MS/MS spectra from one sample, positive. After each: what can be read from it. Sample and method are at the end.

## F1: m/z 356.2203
81.0702 8 C6H9+
85.0286 7 C4H5O2+
95.0856 7 C7H11+
105.0699 8 C8H9+
107.0857 11 C8H11+
119.0858 6 C9H11+
145.1014 9 C11H13+
147.1172 8 C11H15+
159.1168 7 C12H15+
199.1481 7 C15H19+
215.1796 7 C16H23+
309.2578 12
310.2612 6
356.2212 100 C20H31NNaO3+ precursor
Annotation?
Ion C20H31NNaO3+, likely [M+Na]+ of C20H31NO3; structure open. Class: Piperidines. Another ion of the same compound would help confirm this. Retention 4.1 min.

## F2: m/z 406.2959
105.0701 6 C8H9+
145.1014 20 C11H13+
147.1170 47 C11H15+
159.1170 7 C12H15+
161.1328 6 C12H17+
199.1483 9 C15H19+
211.1484 6 C16H19+
213.1642 8 C16H21+
307.2422 11 C23H31+
325.2530 66 C23H33O+
335.2372 9 C24H31O+
353.2479 20 C24H33O2+
371.2585 100 C24H35O3+
389.2691 18 C24H37O4+
What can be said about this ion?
[M+NH4]+ of C24H36O4; a weak lead is 3,12-Diketocholanic acid, CC(CCC(=O)O)C1CCC2C3CCC4CC(=O)CCC4(C)C3CC(=O)C12C or something close to it. Class: Steroids and steroid derivatives. Retention 4.1 min.
Structure candidates for C24H36O4 [M+NH4]+, most likely first: 3,12-Diketocholanic acid, CC(CCC(=O)O)C1CCC2C3CCC4CC(=O)CCC4(C)C3CC(=O)C12C 0.27; 3,7-Diketocholanic acid, CC(CCC(=O)O)C1CCC2C3C(=O)CC4CC(=O)CCC4(C)C3CCC12C 0.07; not listed 0.66

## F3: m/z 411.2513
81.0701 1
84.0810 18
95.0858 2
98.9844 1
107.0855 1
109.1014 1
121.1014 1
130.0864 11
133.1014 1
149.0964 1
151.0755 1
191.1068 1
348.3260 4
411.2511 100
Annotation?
Small ions: 130.0864 C6H12NO2+, 107.0855 C8H11+, 95.0858 C7H11+, 84.0810 C5H10N+, 81.0701 C6H9+. Commonly read as 84.0810 (lysine or pipecolate immonium), though other structures fit. Formula: undetermined. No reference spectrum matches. Retention 4.1 min.

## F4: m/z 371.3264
105.0700 18 C8H9+
119.0856 13 C9H11+
145.1013 44 C11H13+
147.1170 94 C11H15+
159.1172 13 C12H15+
161.1329 10 C12H17+
165.1275 10 C11H17O+
199.1483 17 C15H19+
213.1639 12
268.2638 58 C17H34NO+
307.2422 16
325.2529 100
335.2371 10
353.2480 20
Best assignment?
Tentative composition C21H43N2O3+. Retention 4.1 min.

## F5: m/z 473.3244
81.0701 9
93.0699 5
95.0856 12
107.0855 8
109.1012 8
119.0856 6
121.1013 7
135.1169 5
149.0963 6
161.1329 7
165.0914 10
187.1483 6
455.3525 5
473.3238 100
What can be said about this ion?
Small ions: 165.0914 C10H13O2+, 161.1329 C12H17+, 149.0963 C10H13O+, 135.1169 C10H15+, 119.0856 C9H11+, 109.1012 C8H13+, 107.0855 C8H11+, 95.0856 C7H11+, 93.0699 C7H9+, 81.0701 C6H9+. Formula candidates: C27H46NaO5+ (87% of fragment height). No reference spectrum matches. Retention 4.2 min.

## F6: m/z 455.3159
95.0857 52 C7H11+
105.0700 31 C8H9+
107.0857 35 C8H11+
109.1014 34 C8H13+
119.0857 79 C9H11+
121.1013 44
135.1170 31 C10H15+
173.1327 29 C13H17+
177.1641 29 C13H21+
189.1640 45 C14H21+
191.1796 100 C14H23+
201.1640 34 C15H21+
203.1797 47 C15H23+
455.3140 41 C29H43O4+ precursor
Best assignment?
Ion formula C29H43O4+; adduct and structure open. A better scan would help confirm this. Retention 4.2 min.

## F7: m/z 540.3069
71.0732 3
81.0701 3
86.0967 18 C5H12N+
93.0702 3
104.1072 100 C5H14NO+
146.9821 16 C2H5NaO4P+
481.2331 41 C23H39NaO7P+
540.3059 14 C26H48NNaO7P+ precursor
Best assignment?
Ion C26H48NNaO7P+, likely [M+Na]+ of C26H48NO7P; structure open. Class: Glycerophospholipids. Retention 4.3 min.

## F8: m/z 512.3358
86.0967 29 C5H12N+
104.1072 100 C5H14NO+
125.0000 16 C2H6O4P+
184.0736 61 C5H15NO4P+
494.3256 5 C24H49NO7P+
512.3359 23 C24H51NO8P+ precursor
Identity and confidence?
A weak lead: LPC 16:0;O, C24H50NO8P, [M+H]+. Retention 4.4 min.

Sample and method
Listed for the study as a whole: Homo sapiens, Solanum lycopersicum
Instrument: Q Exactive
Preparation in this study: Extraction in 70/30 MeOH/water, Oasis HLB SPE, resuspended with amitriptyline internal standard. UHPLC Kinetex C18 or C18 polar column, water/acetonitrile with formic acid, Q Exactive positive mode, data-dependent MS2.
Sample metadata: material: mixture of extracts; group: mixture percent fecal 1_fecal 2_tomato_serum: 0_50_0_50; extract: 70/30 methanol/water, SPE; method: C18-RTshift chromatography, positive mode, Q Exactive
Title: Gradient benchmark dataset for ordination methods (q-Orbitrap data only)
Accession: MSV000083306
